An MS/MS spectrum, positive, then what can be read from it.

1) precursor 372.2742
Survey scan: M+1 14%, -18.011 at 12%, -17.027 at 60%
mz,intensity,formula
62.0600,27,C2H8NO+
67.0543,19,C5H7+
69.0701,28,C5H9+
70.0650,25,C4H8N+
81.0697,36,C6H9+
83.0855,16,C6H11+
84.0807,22,C5H10N+
85.0649,15,C5H9O+
86.0963,14,C5H12N+
88.0393,14,C3H6NO2+
93.0697,22,C7H9+
95.0853,31,C7H11+
105.0696,22,C8H9+
107.0855,25,C8H11+
109.1010,23,C8H13+
116.0704,32,C5H10NO2+
119.0857,15,C9H11+
120.0807,35,C8H10N+
121.0644,17,C8H9O+
121.1014,24,C9H13+
130.0496,21,C5H8NO3+
131.0852,16,C10H11+
133.1012,29,C10H13+
135.0801,15,C9H11O+
135.1170,15,C10H15+
136.0618,17,
145.1014,18,C11H13+
147.1167,21,C11H15+
151.0748,14,C9H11O2+
166.0854,21,C9H12NO2+
218.1169,22,
327.1804,14,
331.0828,42,
336.2520,19,C20H34NO3+
354.3373,100,
355.1928,25,
Assignment: Best ion formula, uncertain: C20H38NO5+. (p = 0.60). It comes off at 226 s. Energy setting: 30.

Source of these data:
Organism or sample type: Medicago sativa (alfalfa silage)
Mass spectrometer: Thermo Orbitrap Exploris 120
Sample: method: positive mode; treatment: Lactiplantibacillus plantarum BX62 inoculation; material: alfalfa silage; chromatography: Reversed phase; Phenomenex Kinetex HILIC (50 x 2.1 mm, 2.6 μm); factor: BX62 inoculation; sample source: BX62 Silage
Data set: Silage-derived flavonoids reprogram rumen microbiota to improve milk fat synthesis via rumen-mammary gland axis
